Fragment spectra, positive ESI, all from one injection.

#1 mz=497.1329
x:120.0810 ab:5 ion:C8H10N+; x:129.1031 ab:5 ion:C6H13N2O+; x:130.0497 ab:100 ion:C5H8NO3+; x:131.0526 ab:10; x:142.0321 ab:15 ion:C6H8NOS+; x:145.0620 ab:5; x:148.0393 ab:79 ion:C8H6NO2+; x:149.0427 ab:7; x:162.0228 ab:17 ion:C5H8NO3S+; x:170.0279 ab:10; x:172.0604 ab:55 ion:C7H10NO4+; x:173.0635 ab:6; x:179.0486 ab:22; x:179.0811 ab:6 ion:C9H11N2O2+; x:189.0325 ab:20; x:217.1178 ab:10 ion:C9H17N2O4+; x:227.0484 ab:5; x:229.0636 ab:14; x:233.0578 ab:9; x:245.0618 ab:8; x:247.0746 ab:44; x:248.0770 ab:8; x:257.0613 ab:6; x:275.0701 ab:50; x:276.0708 ab:8; x:277.0682 ab:6; x:282.0909 ab:8; x:350.1013 ab:5
-> C20H25N4O9S+; most likely C20H24N4O9S as [M+H]+. No structure assigned. Class: Carboxylic acids and derivatives. Retention 202 s.
Possible structures for C20H24N4O9S [M+H]+ (probability): CC(=O)NC(CCC(=O)NC(CSC(=O)c1ccccc1NC=O)C(=O)NCC(=O)O)C(=O)O (in silico), p=10%; none of these, p=90%

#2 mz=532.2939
x:110.0688 ab:34; x:120.0796 ab:33 ion:C8H10N+; x:129.1023 ab:58 ion:C6H13N2O+; x:136.0756 ab:35 ion:C8H10NO+; x:143.1177 ab:43 ion:C7H15N2O+; x:147.0758 ab:24 ion:C5H11N2O3+; x:159.0885 ab:40; x:169.0600 ab:72 ion:C7H9N2O3+; x:169.1319 ab:38; x:171.1171 ab:27 ion:C13H15+; x:175.1191 ab:27 ion:C6H15N4O2+; x:183.1545 ab:29; x:187.0711 ab:93 ion:C7H11N2O4+; x:187.1440 ab:63 ion:C9H19N2O2+; x:197.1258 ab:27; x:201.1253 ab:29; x:215.1375 ab:39 ion:C10H19N2O3+; x:217.1191 ab:48 ion:C9H17N2O4+; x:224.1025 ab:47 ion:C10H14N3O3+; x:240.1363 ab:24 ion:C16H18NO+; x:242.1136 ab:33 ion:C10H16N3O4+; x:244.1003 ab:25; x:245.1867 ab:41 ion:C12H25N2O3+; x:252.0972 ab:51 ion:C11H14N3O4+; x:270.1094 ab:83; x:288.1180 ab:100 ion:C11H18N3O6+; x:337.1844 ab:60; x:355.1963 ab:62
-> Best ion formula, uncertain: C23H42N5O9+. A better scan would help confirm this. Retention 212 s.

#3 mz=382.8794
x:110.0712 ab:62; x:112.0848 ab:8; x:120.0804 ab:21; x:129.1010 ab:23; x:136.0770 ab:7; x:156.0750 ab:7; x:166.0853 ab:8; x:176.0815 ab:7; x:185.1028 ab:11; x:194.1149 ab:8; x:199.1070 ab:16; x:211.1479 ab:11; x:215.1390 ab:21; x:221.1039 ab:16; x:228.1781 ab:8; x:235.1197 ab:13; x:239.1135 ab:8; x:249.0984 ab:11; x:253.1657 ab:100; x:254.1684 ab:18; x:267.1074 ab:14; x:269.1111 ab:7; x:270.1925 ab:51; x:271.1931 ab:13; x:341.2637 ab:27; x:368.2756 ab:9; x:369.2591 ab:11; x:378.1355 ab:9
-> Fragments with one fitting formula: 120.0804 C8H10N+. Commonly read as 120.0804 (phenylalanine immonium), though other structures fit. Formula: undetermined. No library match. Retention 221 s.

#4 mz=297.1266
x:91.0525 ab:15 ion:C7H7+; x:103.0556 ab:21; x:104.0518 ab:52 ion:C4H10NS+; x:110.0701 ab:35; x:111.0742 ab:8; x:119.0474 ab:21 ion:C8H7O+; x:120.0805 ab:100 ion:C8H10N+; x:129.1030 ab:11 ion:C6H13N2O+; x:130.0645 ab:16 ion:C9H8N+; x:130.0844 ab:15 ion:C6H12NO2+; x:131.0482 ab:24 ion:C9H7O+; x:136.0753 ab:73 ion:C8H10NO+; x:137.0802 ab:8; x:147.1121 ab:15 ion:C6H15N2O2+; x:149.0571 ab:7; x:158.0959 ab:9 ion:C11H12N+; x:166.0856 ab:38 ion:C9H12NO2+; x:175.0865 ab:17 ion:C10H11N2O+; x:186.0927 ab:17 ion:C9H16NOS+; x:203.1157 ab:12 ion:C12H15N2O+ (loss of C2H6O2S); x:206.1000 ab:9 ion:C12H16NS+ (loss of C2H5NO3); x:221.1050 ab:9; x:226.1522 ab:10; x:241.1296 ab:7; x:244.1642 ab:15; x:249.1196 ab:9; x:249.1627 ab:10; x:250.1263 ab:11
-> C14H21N2O3S+; most likely C14H20N2O3S as [M+H]+. No structure assigned. A better scan would help confirm this. Retention 180 s.

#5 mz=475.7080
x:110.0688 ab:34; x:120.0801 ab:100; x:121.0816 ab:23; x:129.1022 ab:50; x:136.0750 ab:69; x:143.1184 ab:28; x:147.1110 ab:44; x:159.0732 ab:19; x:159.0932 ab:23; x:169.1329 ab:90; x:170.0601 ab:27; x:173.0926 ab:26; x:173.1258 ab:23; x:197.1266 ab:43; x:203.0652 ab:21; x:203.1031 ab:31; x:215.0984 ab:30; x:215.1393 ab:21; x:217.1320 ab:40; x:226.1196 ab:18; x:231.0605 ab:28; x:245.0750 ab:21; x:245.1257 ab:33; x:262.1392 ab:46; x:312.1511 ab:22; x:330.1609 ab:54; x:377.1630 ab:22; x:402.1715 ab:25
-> Fragments with one fitting formula: 147.1110 C6H15N2O2+, 143.1184 C7H15N2O+. Formula: undetermined. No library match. Retention 190 s.

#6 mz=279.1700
x:103.0546 ab:8 ion:C8H7+; x:110.0708 ab:22; x:119.0458 ab:4 ion:C3H7N2O3+; x:120.0796 ab:100 ion:C8H10N+; x:121.0816 ab:9; x:129.1027 ab:9 ion:C6H13N2O+; x:130.0845 ab:8 ion:C6H12NO2+; x:132.0767 ab:5; x:136.0737 ab:5; x:149.0233 ab:6 ion:C8H5O3+; x:157.1044 ab:4; x:166.0868 ab:16 ion:C9H12NO2+; x:167.0899 ab:5; x:170.0567 ab:4; x:173.1293 ab:5 ion:C8H17N2O2+; x:175.1216 ab:7 ion:C11H15N2+; x:176.0839 ab:6; x:178.1342 ab:6; x:183.1504 ab:4; x:185.0983 ab:4; x:185.1264 ab:8 ion:C9H17N2O2+ (loss of C6H6O); x:212.9493 ab:5; x:221.0979 ab:5; x:222.1158 ab:4; x:253.0864 ab:4; x:259.1441 ab:5; x:262.1515 ab:4; x:263.1407 ab:4 ion:C14H19N2O3+ (loss of CH4)
-> C15H23N2O3+; most likely C15H22N2O3 as [M+H]+. No structure assigned. Retention 191 s.
Possible structures for C15H22N2O3 [M+H]+ (probability): H-Leu-Phe-OH, CC(C)CC(N)C(=O)NC(Cc1ccccc1)C(=O)O, p=11%; 2-(6-aminohexanoylamino)-3-phenylpropanoic acid, NCCCCCC(=O)NC(Cc1ccccc1)C(=O)O (in silico), p=7%; H-Ile-Phe, CCC(C)C(N)C(=O)NC(Cc1ccccc1)C(=O)O, p=4%; H-Phe-Leu-OH, CC(C)CC(NC(=O)C(N)Cc1ccccc1)C(=O)O, p=3%; none of these, p=75%

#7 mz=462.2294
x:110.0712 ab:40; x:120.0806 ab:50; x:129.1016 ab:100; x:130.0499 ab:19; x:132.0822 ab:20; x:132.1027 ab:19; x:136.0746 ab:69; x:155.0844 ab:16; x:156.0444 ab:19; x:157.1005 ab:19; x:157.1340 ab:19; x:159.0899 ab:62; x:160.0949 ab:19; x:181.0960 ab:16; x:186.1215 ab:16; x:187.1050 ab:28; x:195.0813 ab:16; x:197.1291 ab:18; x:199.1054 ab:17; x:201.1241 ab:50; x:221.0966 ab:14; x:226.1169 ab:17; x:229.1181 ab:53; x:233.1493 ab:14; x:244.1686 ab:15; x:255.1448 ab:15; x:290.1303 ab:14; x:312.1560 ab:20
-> Fragments with one fitting formula: 157.1340 C8H17N2O+, 132.1027 C6H14NO2+, 120.0806 C8H10N+. Commonly read as 120.0806 (phenylalanine immonium), though other structures fit. Formula: undetermined. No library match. Retention 187 s.

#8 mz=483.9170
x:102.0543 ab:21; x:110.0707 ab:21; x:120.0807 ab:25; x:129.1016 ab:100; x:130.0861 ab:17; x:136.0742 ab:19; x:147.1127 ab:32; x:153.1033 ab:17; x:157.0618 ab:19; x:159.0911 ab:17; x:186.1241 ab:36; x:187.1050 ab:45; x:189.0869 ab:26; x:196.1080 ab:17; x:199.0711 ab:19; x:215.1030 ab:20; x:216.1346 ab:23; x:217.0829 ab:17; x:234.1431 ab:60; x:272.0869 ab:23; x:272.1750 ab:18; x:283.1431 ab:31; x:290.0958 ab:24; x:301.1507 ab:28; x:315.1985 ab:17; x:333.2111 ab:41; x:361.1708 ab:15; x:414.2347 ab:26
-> Fragments with one fitting formula: 120.0807 C8H10N+, 102.0543 C4H8NO2+. Commonly read as 120.0807 (phenylalanine immonium), though other structures fit. Formula: undetermined. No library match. Retention 208 s.

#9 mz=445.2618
x:102.0562 ab:51 ion:C4H8NO2+; x:110.0698 ab:64 ion:C5H8N3+; x:120.0792 ab:36 ion:C8H10N+; x:129.0641 ab:29 ion:C5H9N2O2+; x:129.1024 ab:52 ion:C6H13N2O+; x:130.0508 ab:29 ion:C5H8NO3+; x:132.1019 ab:31 ion:C6H14NO2+; x:136.0743 ab:46 ion:C8H10NO+; x:155.1162 ab:46 ion:C8H15N2O+; x:157.1352 ab:89; x:169.1328 ab:28 ion:C9H17N2O+; x:173.0910 ab:63 ion:C7H13N2O3+; x:185.1274 ab:52 ion:C9H17N2O2+; x:185.1659 ab:52 ion:C10H21N2O+; x:186.1211 ab:27; x:187.1051 ab:32; x:197.1281 ab:59 ion:C10H17N2O2+; x:201.0837 ab:45; x:201.1248 ab:33; x:202.0830 ab:42; x:203.1225 ab:67; x:215.1378 ab:88 ion:C10H19N2O3+; x:229.1087 ab:32 ion:C12H13N4O+; x:231.0427 ab:29; x:231.1163 ab:40 ion:C18H15+; x:243.1328 ab:100 ion:C11H19N2O4+; x:255.1407 ab:28; x:314.1698 ab:46 ion:C14H24N3O5+
-> Best ion formula, uncertain: C20H37N4O7+. A better scan would help confirm this. Retention 208 s.

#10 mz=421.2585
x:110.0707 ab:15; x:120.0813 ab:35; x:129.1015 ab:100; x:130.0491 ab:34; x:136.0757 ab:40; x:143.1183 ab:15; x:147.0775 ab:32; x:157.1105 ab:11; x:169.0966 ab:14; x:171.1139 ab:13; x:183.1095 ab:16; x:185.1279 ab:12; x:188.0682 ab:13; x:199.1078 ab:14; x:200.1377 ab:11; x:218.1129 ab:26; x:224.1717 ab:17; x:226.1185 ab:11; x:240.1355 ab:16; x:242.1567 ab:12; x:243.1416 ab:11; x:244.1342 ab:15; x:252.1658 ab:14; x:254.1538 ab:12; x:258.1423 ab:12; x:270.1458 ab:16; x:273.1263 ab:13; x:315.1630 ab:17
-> Fragments with one fitting formula: 120.0813 C8H10N+. Commonly read as 120.0813 (phenylalanine immonium), though other structures fit. Formula: undetermined. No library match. Retention 213 s.

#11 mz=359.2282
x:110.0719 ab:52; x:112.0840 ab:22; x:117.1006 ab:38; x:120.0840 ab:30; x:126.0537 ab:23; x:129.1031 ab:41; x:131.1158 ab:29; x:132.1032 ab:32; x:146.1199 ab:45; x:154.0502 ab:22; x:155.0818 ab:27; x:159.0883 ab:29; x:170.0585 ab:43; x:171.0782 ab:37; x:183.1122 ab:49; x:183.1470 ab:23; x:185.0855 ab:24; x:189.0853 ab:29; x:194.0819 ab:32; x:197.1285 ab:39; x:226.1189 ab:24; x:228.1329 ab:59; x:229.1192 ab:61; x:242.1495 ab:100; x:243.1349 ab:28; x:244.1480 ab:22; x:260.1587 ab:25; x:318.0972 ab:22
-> Fragments with one fitting formula: 129.1031 C6H13N2O+, 117.1006 C5H13N2O+. Formula: undetermined. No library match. Retention 175 s.

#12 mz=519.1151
x:110.0697 ab:13; x:120.0814 ab:22 ion:C8H10N+; x:129.1002 ab:13; x:131.0793 ab:15; x:159.0762 ab:43; x:175.0862 ab:11 ion:C10H11N2O+; x:194.0413 ab:28; x:197.1037 ab:11; x:199.1807 ab:14; x:201.0618 ab:14; x:212.0552 ab:16 ion:C9H10NO5+; x:227.1748 ab:11; x:244.1632 ab:15; x:247.1288 ab:37; x:254.1456 ab:11; x:255.1014 ab:13; x:272.1594 ab:58; x:273.1640 ab:11; x:281.0731 ab:20; x:297.0536 ab:20; x:304.0709 ab:65; x:305.0746 ab:14; x:315.0616 ab:25; x:338.0956 ab:24; x:433.1204 ab:11; x:475.1249 ab:100 ion:C19H24N4NaO7S+ (loss of CO2); x:476.1275 ab:26; x:517.2697 ab:14
-> Best ion formula, uncertain: C20H24N4NaO9S+. Another ion of the same compound would help confirm this. Retention 204 s.

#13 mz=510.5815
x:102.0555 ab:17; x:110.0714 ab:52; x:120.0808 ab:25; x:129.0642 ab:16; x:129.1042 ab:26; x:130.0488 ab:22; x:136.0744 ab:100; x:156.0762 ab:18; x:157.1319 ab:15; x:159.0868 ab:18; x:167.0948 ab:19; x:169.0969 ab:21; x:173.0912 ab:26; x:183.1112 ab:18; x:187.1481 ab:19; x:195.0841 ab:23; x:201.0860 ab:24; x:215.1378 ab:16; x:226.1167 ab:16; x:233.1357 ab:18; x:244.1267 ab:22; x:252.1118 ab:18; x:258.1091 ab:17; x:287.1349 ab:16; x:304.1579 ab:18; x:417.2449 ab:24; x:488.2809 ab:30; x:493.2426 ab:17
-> Fragments with one fitting formula: 120.0808 C8H10N+, 102.0555 C4H8NO2+. Commonly read as 120.0808 (phenylalanine immonium), though other structures fit. Formula: undetermined. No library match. Retention 229 s.

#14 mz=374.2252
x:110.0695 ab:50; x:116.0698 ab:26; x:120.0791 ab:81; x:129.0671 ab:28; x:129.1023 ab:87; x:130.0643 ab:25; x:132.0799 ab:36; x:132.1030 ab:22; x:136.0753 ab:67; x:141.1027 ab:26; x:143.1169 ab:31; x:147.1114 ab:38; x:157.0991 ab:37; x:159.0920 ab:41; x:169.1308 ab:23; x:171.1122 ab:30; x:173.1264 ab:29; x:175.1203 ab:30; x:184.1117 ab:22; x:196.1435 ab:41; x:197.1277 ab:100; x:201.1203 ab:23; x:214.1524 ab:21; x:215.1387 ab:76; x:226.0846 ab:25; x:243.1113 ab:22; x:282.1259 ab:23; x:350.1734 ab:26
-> Fragments with one fitting formula: 147.1114 C6H15N2O2+, 116.0698 C5H10NO2+. Formula: undetermined. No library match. Retention 199 s.

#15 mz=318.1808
x:97.0781 ab:6; x:110.0706 ab:15 ion:C5H8N3+; x:111.0779 ab:6; x:112.0868 ab:10 ion:C5H10N3+; x:115.0853 ab:6 ion:C5H11N2O+; x:118.0643 ab:8 ion:C8H8N+; x:120.0807 ab:7 ion:C8H10N+; x:129.1018 ab:13 ion:C6H13N2O+; x:130.0648 ab:8 ion:C9H8N+; x:130.1037 ab:6; x:132.0821 ab:7; x:136.0753 ab:20 ion:C8H10NO+; x:138.0638 ab:6; x:141.0641 ab:6 ion:C6H9N2O2+; x:141.1007 ab:6 ion:C7H13N2O+; x:144.0790 ab:11 ion:C10H10N+; x:146.0595 ab:38 ion:C9H8NO+; x:159.0919 ab:12 ion:C10H11N2+; x:169.1008 ab:6 ion:C13H13+; x:183.1158 ab:6 ion:C14H15+; x:188.0694 ab:100 ion:C11H10NO2+; x:189.0738 ab:11; x:205.0974 ab:23 ion:C11H13N2O2+; x:206.0954 ab:8 ion:C15H12N+; x:253.0919 ab:6; x:288.1453 ab:6; x:295.1347 ab:7; x:303.1709 ab:7
-> Best ion formula, uncertain: C17H24N3O3+. Retention 207 s.
Possible structures for C17H23N3O3 [M+H]+ (probability): H-ile-trp-oh, CCC(C)C(N)C(=O)NC(Cc1c[nH]c2ccccc12)C(=O)O, p=8%; 2-(6-aminohexanoylamino)-3-(1H-indol-3-yl)propanoic acid, NCCCCCC(=O)NC(Cc1c[nH]c2ccccc12)C(=O)O (in silico), p=4%; none of these, p=88%

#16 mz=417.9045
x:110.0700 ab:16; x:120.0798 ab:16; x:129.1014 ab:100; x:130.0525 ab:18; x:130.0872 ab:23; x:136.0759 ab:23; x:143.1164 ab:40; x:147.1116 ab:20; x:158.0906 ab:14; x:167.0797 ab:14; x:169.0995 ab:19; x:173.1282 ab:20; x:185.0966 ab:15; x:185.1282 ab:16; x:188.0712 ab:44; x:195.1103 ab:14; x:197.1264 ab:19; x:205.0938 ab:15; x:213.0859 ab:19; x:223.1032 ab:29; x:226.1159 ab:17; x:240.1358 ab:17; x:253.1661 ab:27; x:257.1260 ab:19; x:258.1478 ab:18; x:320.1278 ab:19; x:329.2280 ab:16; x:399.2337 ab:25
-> Fragments with one fitting formula: 147.1116 C6H15N2O2+, 130.0872 C6H12NO2+. Formula: undetermined. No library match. Retention 209 s.

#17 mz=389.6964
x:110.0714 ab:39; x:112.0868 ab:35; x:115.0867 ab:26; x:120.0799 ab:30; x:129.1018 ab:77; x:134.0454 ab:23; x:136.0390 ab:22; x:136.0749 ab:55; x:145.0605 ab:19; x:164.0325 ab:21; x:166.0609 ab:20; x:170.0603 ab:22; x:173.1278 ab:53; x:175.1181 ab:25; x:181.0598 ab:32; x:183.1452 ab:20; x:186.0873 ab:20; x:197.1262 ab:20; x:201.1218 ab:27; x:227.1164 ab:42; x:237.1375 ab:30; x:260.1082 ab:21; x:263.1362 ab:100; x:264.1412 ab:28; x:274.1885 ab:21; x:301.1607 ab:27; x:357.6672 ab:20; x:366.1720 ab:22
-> Fragments with one fitting formula: 115.0867 C5H11N2O+. Formula: undetermined. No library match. Retention 195 s.

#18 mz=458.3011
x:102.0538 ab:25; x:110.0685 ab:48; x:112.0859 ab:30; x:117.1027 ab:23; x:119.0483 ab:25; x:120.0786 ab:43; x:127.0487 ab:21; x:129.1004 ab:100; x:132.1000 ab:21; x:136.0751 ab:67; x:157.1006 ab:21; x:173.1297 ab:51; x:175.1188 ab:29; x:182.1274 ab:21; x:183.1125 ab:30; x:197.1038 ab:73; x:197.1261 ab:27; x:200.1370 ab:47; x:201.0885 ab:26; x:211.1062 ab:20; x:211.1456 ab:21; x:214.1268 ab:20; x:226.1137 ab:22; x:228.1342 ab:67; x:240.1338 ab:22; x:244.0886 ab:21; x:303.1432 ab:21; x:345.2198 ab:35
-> Fragments with one fitting formula: 157.1006 C12H13+, 117.1027 C5H13N2O+, 102.0538 C4H8NO2+. Formula: undetermined. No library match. Retention 221 s.

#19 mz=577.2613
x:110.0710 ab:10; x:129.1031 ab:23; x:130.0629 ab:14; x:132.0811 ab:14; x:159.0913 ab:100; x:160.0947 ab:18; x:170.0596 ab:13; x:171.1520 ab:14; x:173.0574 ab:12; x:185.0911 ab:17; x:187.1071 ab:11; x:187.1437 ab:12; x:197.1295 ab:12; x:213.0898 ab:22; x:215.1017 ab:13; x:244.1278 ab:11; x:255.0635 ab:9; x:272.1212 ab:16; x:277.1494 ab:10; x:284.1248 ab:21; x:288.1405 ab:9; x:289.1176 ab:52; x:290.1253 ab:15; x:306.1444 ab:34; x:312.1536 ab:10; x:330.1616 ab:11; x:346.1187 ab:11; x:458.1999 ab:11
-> Fragments with one fitting formula: 132.0811 C9H10N+, 129.1031 C6H13N2O+. Formula: undetermined. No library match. Retention 198 s.

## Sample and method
Organism: Mus musculus
Mass spectrometer: maXis
Preparation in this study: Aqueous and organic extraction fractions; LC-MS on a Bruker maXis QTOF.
This injection: extract: aqueous
Data set: Mouse dataset
Keywords: Mouse
